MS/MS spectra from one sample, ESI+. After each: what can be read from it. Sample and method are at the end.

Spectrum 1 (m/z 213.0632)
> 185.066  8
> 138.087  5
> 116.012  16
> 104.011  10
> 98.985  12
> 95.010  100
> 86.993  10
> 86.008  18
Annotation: [M+Na]+ of C10H10N2O2; best candidate, uncertain: 2-[(1S)-1-hydroxyethyl]-1H-quinazolin-4-one, CC(O)c1nc(O)c2ccccc2n1. Another ion of the same compound would help confirm this. (p = 0.66). tR 112 s.
Peak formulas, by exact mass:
  104.011 C4H3NNaO+ loss of C6H7NO
  95.010 C3H4NaO2+ loss of C7H6N2

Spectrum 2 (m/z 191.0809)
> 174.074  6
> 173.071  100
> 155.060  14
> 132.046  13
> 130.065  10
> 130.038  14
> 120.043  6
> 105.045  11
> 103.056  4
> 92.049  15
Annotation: [M+H]+ of C10H10N2O2, probably 2-[(1S)-1-hydroxyethyl]-1H-quinazolin-4-one, CC(O)c1nc(O)c2ccccc2n1. Likely class: Diazanaphthalenes. (p = 0.79). tR 118 s.
Peak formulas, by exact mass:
  173.071 C10H9N2O+ loss of H2O
  155.060 C10H7N2+ loss of 2 H2O
  132.046 C8H6NO+ loss of C2H5NO
  130.065 C9H8N+ loss of CH3NO2
  120.043 C7H6NO+ loss of C3H5NO
  105.045 C6H5N2+ loss of C4H6O2
  92.049 C6H6N+ loss of C4H5NO2
Candidates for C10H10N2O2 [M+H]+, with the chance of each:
  2-[(1S)-1-hydroxyethyl]-1H-quinazolin-4-one, CC(O)c1nc(O)c2ccccc2n1: 0.79
  4-(2-hydroxyethyl)-3H-quinazolin-2-one, O=c1nc2ccccc2c(CCO)[nH]1: 0.04
  other: 0.17

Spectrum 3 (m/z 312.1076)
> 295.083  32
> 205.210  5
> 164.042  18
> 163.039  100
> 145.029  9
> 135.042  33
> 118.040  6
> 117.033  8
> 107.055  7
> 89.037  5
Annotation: Ion C14H18NO7+, likely [M+NH4]+ of C14H14O7; structure open. (p = 0.70). tR 138 s.
Peak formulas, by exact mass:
  295.083 C14H15O7+ loss of NH3
  163.039 C9H7O3+ loss of C5H11NO4
  145.029 C9H5O2+ loss of C5H13NO5
  135.042 C8H7O2+ loss of C6H11NO5
  117.033 C8H5O+ loss of C6H13NO6
Candidates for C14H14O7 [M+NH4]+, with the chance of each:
  O=C(C=Cc1ccc(O)c(O)c1)OCC1OC(=O)CC1O (in silico): 0.07
  vittarilide-B, CC1OC(=O)C(O)C1OC(=O)C=Cc1ccc(O)c(O)c1: 0.04
  CC1(C(=O)O)OC1COC(=O)C=Cc1ccc(O)c(O)c1: 0.04
  CC1(O)C(=O)OCC1OC(=O)C=Cc1ccc(O)c(O)c1: 0.03
  other: 0.82

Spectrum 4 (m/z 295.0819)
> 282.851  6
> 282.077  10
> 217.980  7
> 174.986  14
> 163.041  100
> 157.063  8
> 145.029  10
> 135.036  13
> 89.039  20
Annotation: Best ion formula, uncertain: C14H15O7+. Another ion of the same compound would help confirm this. Some main peaks are unassigned, so the spectrum may be mixed. tR 139 s.

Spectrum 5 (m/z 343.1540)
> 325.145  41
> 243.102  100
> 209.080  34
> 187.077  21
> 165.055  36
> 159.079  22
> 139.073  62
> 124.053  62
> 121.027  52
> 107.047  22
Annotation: Best ion formula, uncertain: C20H23O5+. (p = 0.80). tR 155 s.
Peak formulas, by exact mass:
  325.145 C20H21O4+ loss of H2O
  243.102 C15H15O3+ loss of C5H8O2
  209.080 C11H13O4+ loss of C9H10O
  187.077 C12H11O2+ loss of C8H12O3
  165.055 C9H9O3+ loss of C11H14O2
  159.079 C11H11O+ loss of C9H12O4
  121.027 C7H5O2+
  107.047 C7H7O+

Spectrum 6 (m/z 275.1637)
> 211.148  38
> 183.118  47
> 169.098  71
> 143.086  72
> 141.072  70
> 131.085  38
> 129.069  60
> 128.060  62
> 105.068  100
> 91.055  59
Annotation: Ion C17H23O3+, likely [M+H]+ of C17H22O3; structure open. (p = 0.75). tR 156 s.
Peak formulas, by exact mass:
  211.148 C16H19+ loss of CH2O2 + H2O
  183.118 C14H15+ loss of C3H8O3
  143.086 C11H11+ loss of C6H12O3
  141.072 C11H9+ loss of C6H14O3
  131.085 C10H11+ loss of C7H12O3
  129.069 C10H9+ loss of C7H14O3
  105.068 C8H9+ loss of C9H14O3
  91.055 C7H7+ loss of C10H16O3

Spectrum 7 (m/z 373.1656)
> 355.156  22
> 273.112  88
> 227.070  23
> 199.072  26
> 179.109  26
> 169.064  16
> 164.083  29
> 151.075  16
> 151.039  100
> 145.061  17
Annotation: Best ion formula, uncertain: C21H25O6+. (p = 0.81). tR 165 s.
Peak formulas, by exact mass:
  355.156 C21H23O5+ loss of H2O
  273.112 C16H17O4+ loss of C5H8O2
  227.070 C14H11O3+ loss of C7H14O3
  179.109 C11H15O2+ loss of C10H10O4
  169.064 C12H9O+
  151.075 C9H11O2+
  151.039 C8H7O3+

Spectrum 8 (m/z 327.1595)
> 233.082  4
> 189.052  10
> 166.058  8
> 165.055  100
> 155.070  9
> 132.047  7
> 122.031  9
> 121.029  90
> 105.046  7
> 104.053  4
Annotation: Ion C20H23O4+, likely [M+H]+ of C20H22O4; structure open. (p = 0.76). tR 171 s.
Peak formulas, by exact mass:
  233.082 C13H13O4+ loss of C7H10
  165.055 C9H9O3+ loss of C11H14O
  155.070 C8H11O3+ loss of C12H12O
  121.029 C7H5O2+

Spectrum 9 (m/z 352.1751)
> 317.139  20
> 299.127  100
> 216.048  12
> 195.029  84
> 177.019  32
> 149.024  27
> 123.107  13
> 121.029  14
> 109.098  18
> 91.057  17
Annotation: Best ion formula, uncertain: C18H26NO6+. (p = 0.57). tR 174 s.
Peak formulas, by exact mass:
  317.139 C18H21O5+ loss of H2O + NH3
  299.127 C18H19O4+ loss of 2 H2O + NH3
  216.048 C8H10NO6+ loss of C10H16
  195.029 C9H7O5+ loss of C9H19NO
  177.019 C9H5O4+ loss of C9H21NO2
  149.024 C8H5O3+
  121.029 C7H5O2+

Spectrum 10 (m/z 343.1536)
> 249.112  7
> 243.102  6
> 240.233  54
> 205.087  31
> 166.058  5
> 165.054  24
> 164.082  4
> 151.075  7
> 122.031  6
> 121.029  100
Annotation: Ion C20H23O5+, likely [M+H]+ of C20H22O5; structure open. (p = 0.77). tR 187 s.
Peak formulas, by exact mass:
  249.112 C14H17O4+ loss of C6H6O
  243.102 C15H15O3+ loss of C5H8O2
  205.087 C12H13O3+ loss of C8H10O2
  165.054 C9H9O3+ loss of C11H14O2
  151.075 C9H11O2+ loss of C11H12O3
  121.029 C7H5O2+

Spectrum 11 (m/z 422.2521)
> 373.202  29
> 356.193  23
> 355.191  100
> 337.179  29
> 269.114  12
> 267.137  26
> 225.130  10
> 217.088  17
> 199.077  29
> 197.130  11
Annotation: Best ion formula, uncertain: C23H36NO6+. (p = 0.57). tR 190 s.
Peak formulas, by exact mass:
  373.202 C22H29O5+ loss of CH7NO
  355.191 C22H27O4+ loss of CH9NO2
  337.179 C22H25O3+ loss of CH11NO3
  225.130 C16H17O+ loss of C7H19NO5
  217.088 C13H13O3+
  199.077 C13H11O2+

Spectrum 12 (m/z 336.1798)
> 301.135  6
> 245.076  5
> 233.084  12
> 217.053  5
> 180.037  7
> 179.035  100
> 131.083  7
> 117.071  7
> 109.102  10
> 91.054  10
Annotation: Best ion formula, uncertain: C18H26NO5+. (p = 0.84). tR 191 s.
Peak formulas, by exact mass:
  179.035 C9H7O4+ loss of C9H19NO
  117.071 C9H9+
  109.102 C8H13+
  91.054 C7H7+

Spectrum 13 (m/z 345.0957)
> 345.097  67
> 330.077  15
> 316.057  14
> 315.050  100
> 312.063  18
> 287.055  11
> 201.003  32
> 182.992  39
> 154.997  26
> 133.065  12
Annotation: [M+H]+ of C18H16O7, probably Nevadensin, COc1ccc(-c2cc(=O)c3c(O)c(OC)c(O)c(OC)c3o2)cc1. Likely class: Flavonoids. (p = 0.76). tR 194 s.
Peak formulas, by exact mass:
  345.097 C18H17O7+ (precursor)
  315.050 C16H11O7+ loss of C2H6
  287.055 C15H11O6+ loss of C3H6O
  201.003 C7H5O7+ loss of C11H12
  133.065 C9H9O+
Candidates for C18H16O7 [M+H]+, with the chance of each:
  Nevadensin, COc1ccc(-c2cc(=O)c3c(O)c(OC)c(O)c(OC)c3o2)cc1: 0.76
  other: 0.24

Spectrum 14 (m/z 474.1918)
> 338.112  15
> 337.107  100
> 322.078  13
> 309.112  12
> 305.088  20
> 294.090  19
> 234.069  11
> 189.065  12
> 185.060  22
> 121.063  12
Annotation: Best ion formula, uncertain: C28H28NO6+. (p = 0.53). tR 195 s.
Peak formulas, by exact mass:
  337.107 C20H17O5+ loss of C8H11NO
  309.112 C19H17O4+ loss of C9H11NO2
  294.090 C21H12NO+ loss of C7H16O5
  185.060 C12H9O2+
  121.063 C8H9O+

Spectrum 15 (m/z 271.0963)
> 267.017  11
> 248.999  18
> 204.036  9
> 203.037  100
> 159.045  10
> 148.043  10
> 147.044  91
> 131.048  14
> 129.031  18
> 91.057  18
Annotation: Ion formula C16H15O4+; adduct and structure open. Some main peaks are unassigned, so the spectrum may be mixed. tR 211 s.

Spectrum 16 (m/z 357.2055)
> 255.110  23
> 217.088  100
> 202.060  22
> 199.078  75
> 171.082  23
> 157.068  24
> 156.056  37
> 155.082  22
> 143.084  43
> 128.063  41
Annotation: Ion formula C22H29O4+; adduct and structure open. A better scan would help confirm this. Some main peaks are unassigned, so the spectrum may be mixed. tR 221 s.

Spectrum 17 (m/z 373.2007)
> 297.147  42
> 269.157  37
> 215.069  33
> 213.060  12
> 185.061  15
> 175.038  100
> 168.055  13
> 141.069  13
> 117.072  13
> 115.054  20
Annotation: Best ion formula, uncertain: C22H29O5+. (p = 0.55). tR 275 s.
Peak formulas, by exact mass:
  297.147 C19H21O3+ loss of C3H8O2
  269.157 C18H21O2+ loss of C4H8O3
  215.069 C13H11O3+ loss of C9H18O2
  185.061 C12H9O2+ loss of C10H20O3
  175.038 C10H7O3+ loss of C12H22O2
  141.069 C11H9+
  115.054 C9H7+

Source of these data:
MS platform: Maxis II HD Bruker q-TOF
Preparation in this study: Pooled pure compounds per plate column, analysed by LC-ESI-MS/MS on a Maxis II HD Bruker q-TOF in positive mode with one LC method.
Run type: standard
Material: 2-[(1S)-1-hydroxyethyl]-1H-quinazolin-4-one
Title: NIH NGC Natural Products 2406 Standards analyzed by untargeted LC-MS/MS in positive ionization mode - part 1
Repository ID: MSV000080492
